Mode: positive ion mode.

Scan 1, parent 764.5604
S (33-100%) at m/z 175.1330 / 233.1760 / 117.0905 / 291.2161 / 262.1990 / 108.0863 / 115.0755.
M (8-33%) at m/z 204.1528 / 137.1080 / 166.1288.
Best ion formula, uncertain: C44H79NO7P+. A better scan would help confirm this. It comes off at 8.6 min.

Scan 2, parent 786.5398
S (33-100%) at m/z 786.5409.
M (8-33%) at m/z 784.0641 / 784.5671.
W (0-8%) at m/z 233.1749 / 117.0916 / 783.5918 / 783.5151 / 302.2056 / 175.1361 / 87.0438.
Best ion formula, uncertain: C46H77NO7P+. A better scan would help confirm this. It comes off at 8.5 min.

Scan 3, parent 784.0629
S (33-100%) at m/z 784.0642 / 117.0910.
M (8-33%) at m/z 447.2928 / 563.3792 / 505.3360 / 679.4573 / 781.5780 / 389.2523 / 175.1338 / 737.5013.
Fragments with one fitting formula: 117.0910 C6H13O2+. It comes off at 8.6 min.

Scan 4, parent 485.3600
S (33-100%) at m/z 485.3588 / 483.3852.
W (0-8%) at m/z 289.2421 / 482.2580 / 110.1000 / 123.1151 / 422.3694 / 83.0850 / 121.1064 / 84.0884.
Best ion formula, uncertain: C29H50NaO4+. Another ion of the same compound would help confirm this. It comes off at 8.5 min.

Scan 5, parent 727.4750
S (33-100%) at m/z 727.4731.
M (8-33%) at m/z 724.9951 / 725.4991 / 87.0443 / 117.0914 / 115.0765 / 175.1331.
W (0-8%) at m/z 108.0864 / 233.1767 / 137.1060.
Fragments with one fitting formula: 117.0914 C6H13O2+, 87.0443 C4H7O2+. It comes off at 8.6 min.

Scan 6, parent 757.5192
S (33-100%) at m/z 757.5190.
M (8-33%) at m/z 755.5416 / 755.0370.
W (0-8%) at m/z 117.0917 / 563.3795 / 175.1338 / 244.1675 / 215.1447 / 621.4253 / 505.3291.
Fragments with one fitting formula: 117.0917 C6H13O2+. It comes off at 8.4 min.

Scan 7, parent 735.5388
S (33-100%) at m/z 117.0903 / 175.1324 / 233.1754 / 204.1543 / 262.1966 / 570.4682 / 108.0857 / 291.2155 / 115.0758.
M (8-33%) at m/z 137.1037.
Fragments with one fitting formula: 115.0758 C6H11O2+. It comes off at 8.4 min.

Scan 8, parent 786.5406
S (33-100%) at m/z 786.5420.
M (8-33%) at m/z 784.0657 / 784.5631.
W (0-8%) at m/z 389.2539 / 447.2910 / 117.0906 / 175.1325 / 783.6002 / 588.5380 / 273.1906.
Best ion formula, uncertain: C46H77NO7P+. A better scan would help confirm this. It comes off at 8.5 min.

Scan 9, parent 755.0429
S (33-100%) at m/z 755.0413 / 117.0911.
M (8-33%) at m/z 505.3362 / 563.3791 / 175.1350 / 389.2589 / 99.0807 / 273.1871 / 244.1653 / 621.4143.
Fragments with one fitting formula: 117.0911 C6H13O2+, 99.0807 C6H11O+. It comes off at 8.4 min.

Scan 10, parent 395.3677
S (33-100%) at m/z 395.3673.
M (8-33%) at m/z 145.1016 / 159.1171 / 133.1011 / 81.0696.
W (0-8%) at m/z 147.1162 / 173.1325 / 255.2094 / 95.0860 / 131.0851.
Best ion formula, uncertain: C29H47+. It comes off at 8.4 min.
Assigned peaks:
81.0696 C6H9+
95.0860 C7H11+
131.0851 C10H11+
133.1011 C10H13+
145.1016 C11H13+
147.1162 C11H15+
159.1171 C12H15+
173.1325 C13H17+
395.3673 C29H47+ precursor
Structure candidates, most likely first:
Ikshusterol, CCC(CCC(C)C1CCC2C3C(O)C=C4CC(O)CCC4(C)C3CCC12C)C(C)C as [M+H-2H2O]+, p=0.19
Stigmast-4-ene-3,6-diol, CCC(CCC(C)C1CCC2C3CC(O)C4=CC(O)CCC4(C)C3CCC12C)C(C)C as [M+H-2H2O]+, p=0.04
CCC(CCC(C)C1CCC2C3C=CC4=CC=CCC4(C)C3CCC12C)C(C)C as [M+H]+, p=0.04
not listed, p=0.73

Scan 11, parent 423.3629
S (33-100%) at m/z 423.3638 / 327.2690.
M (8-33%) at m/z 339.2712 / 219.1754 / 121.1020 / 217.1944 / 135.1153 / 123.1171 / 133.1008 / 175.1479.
C30H47O+; most likely C30H46O as [M+H]+. No structure assigned. It comes off at 8.3 min.
Assigned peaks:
121.1020 C9H13+
123.1171 C9H15+
133.1008 C10H13+
175.1479 C13H19+
217.1944 C16H25+
219.1754 C15H23O+
327.2690 C23H35O+ (C7H12 lost)
423.3638 C30H47O+ precursor

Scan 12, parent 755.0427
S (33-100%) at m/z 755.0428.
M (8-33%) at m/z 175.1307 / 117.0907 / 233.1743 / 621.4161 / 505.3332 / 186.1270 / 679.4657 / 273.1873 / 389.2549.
Fragments with one fitting formula: 117.0907 C6H13O2+. It comes off at 8.4 min.

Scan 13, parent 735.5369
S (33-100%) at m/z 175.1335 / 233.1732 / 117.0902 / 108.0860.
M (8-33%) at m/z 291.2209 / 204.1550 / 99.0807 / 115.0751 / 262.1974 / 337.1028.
Fragments with one fitting formula: 115.0751 C6H11O2+, 99.0807 C6H11O+. It comes off at 8.4 min.

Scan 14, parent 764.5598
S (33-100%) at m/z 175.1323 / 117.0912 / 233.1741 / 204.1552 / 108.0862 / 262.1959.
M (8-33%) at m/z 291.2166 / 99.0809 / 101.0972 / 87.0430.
Tentatively the lipid PC 36:4 (C44H80NO8P, [M+H-H2O]+). A better scan would help confirm this. It comes off at 8.6 min.
Assigned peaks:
99.0809 C6H11O+
101.0972 C6H13O+
117.0912 C6H13O2+
175.1323 C9H19O3+
233.1741 C12H25O4+

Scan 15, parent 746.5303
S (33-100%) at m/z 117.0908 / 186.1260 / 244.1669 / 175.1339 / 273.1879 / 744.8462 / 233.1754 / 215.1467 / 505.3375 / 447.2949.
Fragments with one fitting formula: 117.0908 C6H13O2+. It comes off at 8.4 min.

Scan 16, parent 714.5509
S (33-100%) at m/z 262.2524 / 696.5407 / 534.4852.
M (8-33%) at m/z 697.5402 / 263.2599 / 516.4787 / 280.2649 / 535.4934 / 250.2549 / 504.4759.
Tentatively the lipid HexCer 34:2;O3 (C40H75NO9, [M+H]+). It comes off at 8.5 min.
Assigned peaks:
262.2524 C18H32N+
516.4787 C34H62NO2+ (C6H14O7 lost)
696.5407 C40H74NO8+ (H2O lost)

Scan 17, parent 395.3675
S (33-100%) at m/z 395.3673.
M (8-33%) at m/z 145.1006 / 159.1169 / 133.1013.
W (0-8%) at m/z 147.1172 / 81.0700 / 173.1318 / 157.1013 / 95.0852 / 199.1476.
Best ion formula, uncertain: C29H47+. It comes off at 8.3 min.
Assigned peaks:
81.0700 C6H9+
95.0852 C7H11+
133.1013 C10H13+
145.1006 C11H13+
147.1172 C11H15+
157.1013 C12H13+
159.1169 C12H15+
173.1318 C13H17+
199.1476 C15H19+ (C14H28 lost)
395.3673 C29H47+ precursor
Structure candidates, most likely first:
Ikshusterol, CCC(CCC(C)C1CCC2C3C(O)C=C4CC(O)CCC4(C)C3CCC12C)C(C)C as [M+H-2H2O]+, p=0.19
Stigmast-4-ene-3,6-diol, CCC(CCC(C)C1CCC2C3CC(O)C4=CC(O)CCC4(C)C3CCC12C)C(C)C as [M+H-2H2O]+, p=0.04
CCC(CCC(C)C1CCC2C3C=CC4=CC=CCC4(C)C3CCC12C)C(C)C as [M+H]+, p=0.04
not listed, p=0.73

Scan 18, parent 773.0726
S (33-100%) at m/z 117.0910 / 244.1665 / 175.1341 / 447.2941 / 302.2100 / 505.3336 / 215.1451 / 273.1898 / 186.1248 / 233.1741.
Fragments with one fitting formula: 117.0910 C6H13O2+. It comes off at 8.6 min.

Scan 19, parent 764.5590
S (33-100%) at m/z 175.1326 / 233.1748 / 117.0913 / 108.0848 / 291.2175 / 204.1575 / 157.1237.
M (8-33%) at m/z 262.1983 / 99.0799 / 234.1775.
Best ion formula, uncertain: C44H79NO7P+. A better scan would help confirm this. It comes off at 8.6 min.

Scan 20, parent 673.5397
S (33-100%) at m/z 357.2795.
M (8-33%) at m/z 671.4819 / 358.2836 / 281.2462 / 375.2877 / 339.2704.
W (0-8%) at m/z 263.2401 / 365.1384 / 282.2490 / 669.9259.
C42H73O6+; most likely C42H72O6 as [M+H]+. No structure assigned. A better scan would help confirm this. It comes off at 8.6 min.
Assigned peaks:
357.2795 C24H37O2+

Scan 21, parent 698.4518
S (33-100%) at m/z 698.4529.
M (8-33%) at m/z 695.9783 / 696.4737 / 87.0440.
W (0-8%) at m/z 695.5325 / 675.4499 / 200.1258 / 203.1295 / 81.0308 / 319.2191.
Fragments with one fitting formula: 87.0440 C4H7O2+. It comes off at 8.4 min.

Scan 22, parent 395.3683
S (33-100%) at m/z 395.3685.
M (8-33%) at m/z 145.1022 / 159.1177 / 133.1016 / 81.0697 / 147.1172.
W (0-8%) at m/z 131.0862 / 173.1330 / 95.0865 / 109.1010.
Best ion formula, uncertain: C29H47+. It comes off at 8.3 min.
Assigned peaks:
81.0697 C6H9+
95.0865 C7H11+
109.1010 C8H13+
131.0862 C10H11+
133.1016 C10H13+
145.1022 C11H13+
147.1172 C11H15+
159.1177 C12H15+
173.1330 C13H17+
395.3685 C29H47+ precursor
Structure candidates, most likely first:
Ikshusterol, CCC(CCC(C)C1CCC2C3C(O)C=C4CC(O)CCC4(C)C3CCC12C)C(C)C as [M+H-2H2O]+, p=0.19
Stigmast-4-ene-3,6-diol, CCC(CCC(C)C1CCC2C3CC(O)C4=CC(O)CCC4(C)C3CCC12C)C(C)C as [M+H-2H2O]+, p=0.04
CCC(CCC(C)C1CCC2C3C=CC4=CC=CCC4(C)C3CCC12C)C(C)C as [M+H]+, p=0.04
not listed, p=0.73

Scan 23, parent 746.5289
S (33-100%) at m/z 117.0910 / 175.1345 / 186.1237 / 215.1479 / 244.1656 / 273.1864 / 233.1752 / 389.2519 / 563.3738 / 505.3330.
Fragments with one fitting formula: 117.0910 C6H13O2+. It comes off at 8.4 min.

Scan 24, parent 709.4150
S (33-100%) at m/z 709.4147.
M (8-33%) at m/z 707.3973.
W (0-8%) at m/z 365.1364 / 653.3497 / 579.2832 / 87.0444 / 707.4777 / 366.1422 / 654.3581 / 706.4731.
Fragments with one fitting formula: 87.0444 C4H7O2+. It comes off at 8.3 min.

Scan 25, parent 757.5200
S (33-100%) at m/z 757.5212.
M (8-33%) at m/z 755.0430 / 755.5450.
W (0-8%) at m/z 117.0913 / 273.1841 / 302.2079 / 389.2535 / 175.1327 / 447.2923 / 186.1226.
Best ion formula, uncertain: C41H75NO9P+. The selected precursor is its M+1 isotope peak. It comes off at 8.4 min.

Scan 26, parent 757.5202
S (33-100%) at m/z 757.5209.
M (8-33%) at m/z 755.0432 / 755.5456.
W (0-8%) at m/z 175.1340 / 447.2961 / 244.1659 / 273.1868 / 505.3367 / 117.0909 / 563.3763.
Best ion formula, uncertain: C41H75NO9P+. The selected precursor is its M+1 isotope peak. It comes off at 8.4 min.

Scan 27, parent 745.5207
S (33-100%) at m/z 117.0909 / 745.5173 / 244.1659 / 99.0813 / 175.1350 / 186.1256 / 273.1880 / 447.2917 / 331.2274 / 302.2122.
Fragments with one fitting formula: 117.0909 C6H13O2+. It comes off at 8.5 min.

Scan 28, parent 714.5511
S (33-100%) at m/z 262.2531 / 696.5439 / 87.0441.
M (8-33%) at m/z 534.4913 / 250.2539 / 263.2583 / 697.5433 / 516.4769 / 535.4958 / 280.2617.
Tentatively the lipid HexCer 34:2;O3 (C40H75NO9, [M+H]+). It comes off at 8.6 min.
Assigned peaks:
87.0441 C4H7O2+
250.2539 C17H32N+
262.2531 C18H32N+
516.4769 C34H62NO2+ (C6H14O7 lost)
696.5439 C40H74NO8+ (H2O lost)

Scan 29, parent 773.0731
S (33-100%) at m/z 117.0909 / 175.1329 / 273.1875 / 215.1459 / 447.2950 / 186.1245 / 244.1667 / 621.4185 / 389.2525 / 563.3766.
Fragments with one fitting formula: 117.0909 C6H13O2+. It comes off at 8.6 min.

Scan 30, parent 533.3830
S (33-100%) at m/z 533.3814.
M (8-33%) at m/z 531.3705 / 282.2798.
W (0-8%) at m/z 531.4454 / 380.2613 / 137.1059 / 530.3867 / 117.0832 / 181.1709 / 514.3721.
Unassigned. It comes off at 8.5 min.

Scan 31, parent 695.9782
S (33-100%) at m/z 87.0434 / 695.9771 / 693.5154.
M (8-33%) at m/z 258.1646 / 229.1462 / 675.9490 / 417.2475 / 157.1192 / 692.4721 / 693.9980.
No annotation. It comes off at 8.5 min.

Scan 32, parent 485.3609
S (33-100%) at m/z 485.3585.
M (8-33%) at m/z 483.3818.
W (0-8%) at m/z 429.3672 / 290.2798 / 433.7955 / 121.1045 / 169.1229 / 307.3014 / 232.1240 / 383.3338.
Best ion formula, uncertain: C29H50NaO4+. Another ion of the same compound would help confirm this. It comes off at 8.5 min.

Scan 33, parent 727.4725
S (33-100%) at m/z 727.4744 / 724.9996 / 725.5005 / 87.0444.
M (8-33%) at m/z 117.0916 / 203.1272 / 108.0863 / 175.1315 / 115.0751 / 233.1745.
Fragments with one fitting formula: 117.0916 C6H13O2+, 115.0751 C6H11O2+, 87.0444 C4H7O2+. It comes off at 8.6 min.

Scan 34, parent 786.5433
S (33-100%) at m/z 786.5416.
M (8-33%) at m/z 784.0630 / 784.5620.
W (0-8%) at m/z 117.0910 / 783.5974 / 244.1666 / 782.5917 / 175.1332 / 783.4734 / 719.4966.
Best ion formula, uncertain: C46H77NO7P+. A better scan would help confirm this. It comes off at 8.5 min.

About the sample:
Source: Homo sapiens
Mass spectrometer: maXis
Material: feces
Dataset: Danone fermentation study
